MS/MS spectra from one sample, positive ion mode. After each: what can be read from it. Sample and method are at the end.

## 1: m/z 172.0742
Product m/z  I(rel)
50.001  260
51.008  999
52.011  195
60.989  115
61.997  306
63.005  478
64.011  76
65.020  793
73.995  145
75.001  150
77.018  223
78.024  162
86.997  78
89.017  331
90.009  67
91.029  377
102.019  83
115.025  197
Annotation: Tentative composition C11H10NO+. This scan alone may not settle the call. Some main peaks are unassigned, so the spectrum may be mixed. It comes off at 73 s.

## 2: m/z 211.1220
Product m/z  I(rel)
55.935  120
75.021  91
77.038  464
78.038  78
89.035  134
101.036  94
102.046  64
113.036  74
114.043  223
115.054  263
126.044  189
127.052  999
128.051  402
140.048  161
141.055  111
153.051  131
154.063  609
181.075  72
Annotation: C14H15N2+; most likely C14H14N2 as [M+H]+. No structure assigned. This scan alone may not settle the call. It comes off at 79 s.
Assigned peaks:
181.075 C12H9N2+ loss of C2H6
154.063 C11H8N+ loss of C3H7N
140.048 C10H6N+ loss of C4H9N
127.052 C10H7+ loss of C4H8N2
115.054 C9H7+ loss of C5H8N2
77.038 C6H5+ loss of C8H10N2

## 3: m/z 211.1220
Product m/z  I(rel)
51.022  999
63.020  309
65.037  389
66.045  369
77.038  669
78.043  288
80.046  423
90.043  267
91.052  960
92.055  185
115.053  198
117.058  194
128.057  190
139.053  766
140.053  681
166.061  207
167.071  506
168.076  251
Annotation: Composition C14H15N2+; not identified further. This scan alone may not settle the call. Some main peaks are unassigned, so the spectrum may be mixed. It comes off at 109 s.

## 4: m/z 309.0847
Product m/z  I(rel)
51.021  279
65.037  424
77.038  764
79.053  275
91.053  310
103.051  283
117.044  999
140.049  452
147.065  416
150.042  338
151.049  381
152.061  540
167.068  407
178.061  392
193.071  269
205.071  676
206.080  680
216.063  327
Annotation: Tentative composition C17H13N2O4+. It comes off at 95 s.
Assigned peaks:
216.063 C12H10NO3+ loss of C5H3NO
151.049 C7H7N2O2+ loss of C10H6O2
140.049 C10H6N+ loss of C7H7NO4
117.044 C7H5N2+ loss of C10H8O4
91.053 C7H7+
79.053 C6H7+
77.038 C6H5+
Chance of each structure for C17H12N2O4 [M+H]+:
COC(=O)C1(O)c2ccccc2N=C2C(=O)c3ccccc3N21 (38%)
other (62%)

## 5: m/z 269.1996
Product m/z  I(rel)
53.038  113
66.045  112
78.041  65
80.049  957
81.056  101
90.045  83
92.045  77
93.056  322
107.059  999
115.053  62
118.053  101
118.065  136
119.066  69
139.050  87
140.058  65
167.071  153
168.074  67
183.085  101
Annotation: [M+H]+ of C18H24N2, probably 6PPD, CC(C)CC(C)Nc1ccc(Nc2ccccc2)cc1. Likely class: Organonitrogen compounds. It comes off at 109 s.
Assigned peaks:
118.065 C8H8N+ loss of C10H17N
115.053 C9H7+ loss of C9H18N2
107.059 C6H7N2+ loss of C12H18
80.049 C5H6N+ loss of C13H19N
53.038 C4H5+
Chance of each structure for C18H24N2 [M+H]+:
6PPD, CC(C)CC(C)Nc1ccc(Nc2ccccc2)cc1 (86%)
4-N-hexan-2-yl-1-N-phenylbenzene-1,4-diamine, CCCCC(C)Nc1ccc(Nc2ccccc2)cc1 (4%)
other (10%)

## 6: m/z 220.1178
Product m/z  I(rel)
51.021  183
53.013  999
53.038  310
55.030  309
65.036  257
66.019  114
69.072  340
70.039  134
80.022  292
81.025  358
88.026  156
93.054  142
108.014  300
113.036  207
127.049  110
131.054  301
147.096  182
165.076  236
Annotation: Tentative composition C10H14N5O+. This scan alone may not settle the call. Some main peaks are unassigned, so the spectrum may be mixed. It comes off at 78 s.

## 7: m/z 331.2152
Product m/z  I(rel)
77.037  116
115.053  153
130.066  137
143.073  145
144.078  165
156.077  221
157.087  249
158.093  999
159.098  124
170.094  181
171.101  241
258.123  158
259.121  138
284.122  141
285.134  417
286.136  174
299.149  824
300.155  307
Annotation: Tentative composition C23H27N2+. This scan alone may not settle the call. Some main peaks are unassigned, so the spectrum may be mixed. It comes off at 103 s.

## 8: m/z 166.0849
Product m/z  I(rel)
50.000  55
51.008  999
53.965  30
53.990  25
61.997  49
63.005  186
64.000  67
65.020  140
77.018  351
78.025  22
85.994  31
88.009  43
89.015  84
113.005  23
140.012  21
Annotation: Tentative composition C9H12NO2+. This scan alone may not settle the call. Some main peaks are unassigned, so the spectrum may be mixed. It comes off at 89 s.

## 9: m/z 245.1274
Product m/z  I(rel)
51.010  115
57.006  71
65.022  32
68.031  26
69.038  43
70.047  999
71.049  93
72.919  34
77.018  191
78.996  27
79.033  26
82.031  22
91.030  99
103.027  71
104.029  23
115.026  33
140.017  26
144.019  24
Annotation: Tentative composition C14H17N2O2+. This scan alone may not settle the call. Some main peaks are unassigned, so the spectrum may be mixed. It comes off at 76 s.

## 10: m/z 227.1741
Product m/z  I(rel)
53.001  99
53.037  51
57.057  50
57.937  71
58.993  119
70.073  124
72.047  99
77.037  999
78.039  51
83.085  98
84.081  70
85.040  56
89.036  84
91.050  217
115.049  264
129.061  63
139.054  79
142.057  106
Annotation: C12H23N2O2+; most likely C12H22N2O2 as [M+H]+. No structure assigned. This scan alone may not settle the call. It comes off at 87 s.
Assigned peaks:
115.049 C4H7N2O2+ loss of C8H16
91.050 C2H7N2O2+ loss of C10H16
85.040 C3H5N2O+ loss of C9H18O
84.081 C5H10N+ loss of C7H13NO2
83.085 C6H11+ loss of C6H12N2O2
77.037 C6H5+ loss of C6H18N2O2
53.037 C4H5+ loss of C8H18N2O2
53.001 C3HO+ loss of C9H22N2O
Chance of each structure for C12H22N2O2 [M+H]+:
1-N,2-N-bis(prop-2-enoxy)cyclohexane-1,2-diamine, C=CCONC1CCCCC1NOCC=C (27%)
1-(2-aminoethylamino)-2-cyclooct-2-yn-1-yloxyethanol, NCCNC(O)COC1C#CCCCCC1 (3%)
other (70%)

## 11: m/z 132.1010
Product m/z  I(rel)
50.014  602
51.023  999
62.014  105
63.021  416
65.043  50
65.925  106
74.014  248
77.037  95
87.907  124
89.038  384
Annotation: Composition C6H14NO2+; not identified further. This scan alone may not settle the call. It comes off at 94 s.
Assigned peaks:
63.021 C5H3+ loss of CH11NO2
51.023 C4H3+ loss of C2H11NO2

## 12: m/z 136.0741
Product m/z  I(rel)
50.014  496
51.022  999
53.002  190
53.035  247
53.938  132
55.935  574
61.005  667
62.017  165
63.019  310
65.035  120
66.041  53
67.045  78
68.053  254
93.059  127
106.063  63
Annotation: Composition C8H10NO+; not identified further. This scan alone may not settle the call. Some main peaks are unassigned, so the spectrum may be mixed. It comes off at 82 s.

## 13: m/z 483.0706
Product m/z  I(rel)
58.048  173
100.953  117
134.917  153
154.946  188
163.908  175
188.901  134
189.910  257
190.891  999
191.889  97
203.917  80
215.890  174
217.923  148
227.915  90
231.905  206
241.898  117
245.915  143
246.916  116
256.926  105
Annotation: Likely inorganic or metal-containing ion. It comes off at 75 s.

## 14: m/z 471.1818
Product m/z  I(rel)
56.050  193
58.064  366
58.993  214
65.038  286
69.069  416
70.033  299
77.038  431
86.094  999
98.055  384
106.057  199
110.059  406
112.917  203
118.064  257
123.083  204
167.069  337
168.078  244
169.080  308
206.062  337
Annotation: Fragments with one fitting formula: 69.069 C5H9+, 58.064 C3H8N+, 56.050 C3H6N+. It comes off at 99 s.

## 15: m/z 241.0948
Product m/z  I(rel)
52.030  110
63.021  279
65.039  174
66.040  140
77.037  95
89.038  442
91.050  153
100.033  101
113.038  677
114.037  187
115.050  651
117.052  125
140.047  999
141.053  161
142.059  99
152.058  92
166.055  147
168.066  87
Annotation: Tentative composition C14H13N2O2+. This scan alone may not settle the call. It comes off at 97 s.
Assigned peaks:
115.050 C4H7N2O2+ loss of C10H6
113.038 C9H5+ loss of C5H8N2O2
91.050 C2H7N2O2+ loss of C12H6
89.038 C7H5+ loss of C7H8N2O2
77.037 C6H5+ loss of C8H8N2O2
65.039 C5H5+ loss of C9H8N2O2
Chance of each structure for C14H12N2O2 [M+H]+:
CCOC(=O)c1cc2c(cn1)[nH]c1ccccc12 (21%)
ethyl (E)-2-cyano-3-(1H-indol-3-yl)prop-2-enoate, CCOC(=O)C(C#N)=Cc1c[nH]c2ccccc12 (3%)
other (76%)

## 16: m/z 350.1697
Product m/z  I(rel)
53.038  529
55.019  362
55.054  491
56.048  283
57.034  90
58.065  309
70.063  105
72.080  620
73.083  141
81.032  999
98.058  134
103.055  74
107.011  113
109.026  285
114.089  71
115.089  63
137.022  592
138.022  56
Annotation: Fragments with one fitting formula: 72.080 C4H10N+, 70.063 C4H8N+, 58.065 C3H8N+, 57.034 C3H5O+, 56.048 C3H6N+, 55.054 C4H7+, 55.019 C3H3O+. Formula candidates: C17H24N3O5+ (87% of fragment height). It comes off at 84 s.

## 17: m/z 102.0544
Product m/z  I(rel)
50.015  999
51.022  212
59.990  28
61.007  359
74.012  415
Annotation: Tentative composition C4H8NO2+. It comes off at 106 s.

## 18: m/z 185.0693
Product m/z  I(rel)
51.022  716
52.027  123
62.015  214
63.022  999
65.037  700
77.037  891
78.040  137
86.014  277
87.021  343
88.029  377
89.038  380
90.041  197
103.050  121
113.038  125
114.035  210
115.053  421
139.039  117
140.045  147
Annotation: C11H9N2O+; most likely C11H8N2O as [M+H]+. No structure assigned. It comes off at 91 s.
Assigned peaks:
115.053 C9H7+ loss of C2H2N2O
113.038 C9H5+ loss of C2H4N2O
89.038 C7H5+ loss of C4H4N2O
77.037 C6H5+ loss of C5H4N2O
65.037 C5H5+ loss of C6H4N2O
63.022 C5H3+ loss of C6H6N2O
51.022 C4H3+ loss of C7H6N2O

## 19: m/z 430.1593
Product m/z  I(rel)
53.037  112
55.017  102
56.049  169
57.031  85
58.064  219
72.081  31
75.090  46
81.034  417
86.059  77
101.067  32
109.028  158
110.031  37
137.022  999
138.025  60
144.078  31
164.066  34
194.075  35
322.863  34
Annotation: Fragments with one fitting formula: 86.059 C4H8NO+, 58.064 C3H8N+, 56.049 C3H6N+, 55.017 C3H3O+. Formula candidates: C21H24N3O7+ (87% of fragment height). It comes off at 103 s.

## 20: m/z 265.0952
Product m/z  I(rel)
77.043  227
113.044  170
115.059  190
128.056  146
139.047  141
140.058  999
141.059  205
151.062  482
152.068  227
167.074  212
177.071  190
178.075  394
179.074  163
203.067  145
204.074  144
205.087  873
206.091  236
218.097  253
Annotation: C16H13N2O2+; most likely C16H12N2O2 as [M+H]+. No structure assigned. This scan alone may not settle the call. It comes off at 75 s.
Assigned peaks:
177.071 C14H9+ loss of C2H4N2O2
Chance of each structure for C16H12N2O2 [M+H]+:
Perlolyrine, OCc1ccc(-c2nccc3c2[nH]c2ccccc23)o1 (17%)
other (83%)

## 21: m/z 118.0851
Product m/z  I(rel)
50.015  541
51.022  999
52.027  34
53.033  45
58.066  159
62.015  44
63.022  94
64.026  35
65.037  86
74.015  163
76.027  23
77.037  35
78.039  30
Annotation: Tentative composition C5H12NO2+. Likely class: Carboxylic acids and derivatives. It comes off at 97 s.
Assigned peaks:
65.037 C5H5+ loss of 2 H2O + NH3
58.066 C3H8N+ loss of C2H4O2
51.022 C4H3+ loss of CH9NO2

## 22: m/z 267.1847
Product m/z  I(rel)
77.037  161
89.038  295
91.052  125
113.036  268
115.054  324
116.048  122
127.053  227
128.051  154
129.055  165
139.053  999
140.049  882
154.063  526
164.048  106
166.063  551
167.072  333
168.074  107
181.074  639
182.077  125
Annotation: Probably not a sample metabolite as such: calcium adduct ion, CaC14H29NO+. It comes off at 102 s.

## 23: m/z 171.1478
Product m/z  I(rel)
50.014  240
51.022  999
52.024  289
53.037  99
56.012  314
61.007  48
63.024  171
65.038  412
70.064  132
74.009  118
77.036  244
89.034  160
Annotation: C9H19N2O+; most likely C9H18N2O as [M+H]+. No structure assigned. It comes off at 93 s.
Assigned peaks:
70.064 C4H8N+ loss of C5H11NO
65.038 C5H5+ loss of C4H14N2O
63.024 C5H3+ loss of C4H16N2O
56.012 C2H2NO+ loss of C7H17N
53.037 C4H5+ loss of C5H14N2O
51.022 C4H3+ loss of C5H16N2O

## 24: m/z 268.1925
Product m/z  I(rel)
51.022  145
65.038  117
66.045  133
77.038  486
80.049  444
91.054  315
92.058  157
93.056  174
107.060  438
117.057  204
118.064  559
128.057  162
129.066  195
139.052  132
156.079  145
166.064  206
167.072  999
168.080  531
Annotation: Fragments with one fitting formula: 91.054 C7H7+. Often a marker: 91.054 (benzyl or tropylium); isomers are possible. It comes off at 110 s.

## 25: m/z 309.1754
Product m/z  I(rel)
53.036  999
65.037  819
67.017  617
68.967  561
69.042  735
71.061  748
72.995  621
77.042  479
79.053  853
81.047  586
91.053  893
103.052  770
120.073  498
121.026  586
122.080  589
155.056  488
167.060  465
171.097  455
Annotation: Fragments with one fitting formula: 122.080 C4H12NO3+, 71.061 C3H7N2+. It comes off at 83 s.

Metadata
Source: Antarctic bacteria
MS platform: Agilent QTOF
Medium: M2
Dataset: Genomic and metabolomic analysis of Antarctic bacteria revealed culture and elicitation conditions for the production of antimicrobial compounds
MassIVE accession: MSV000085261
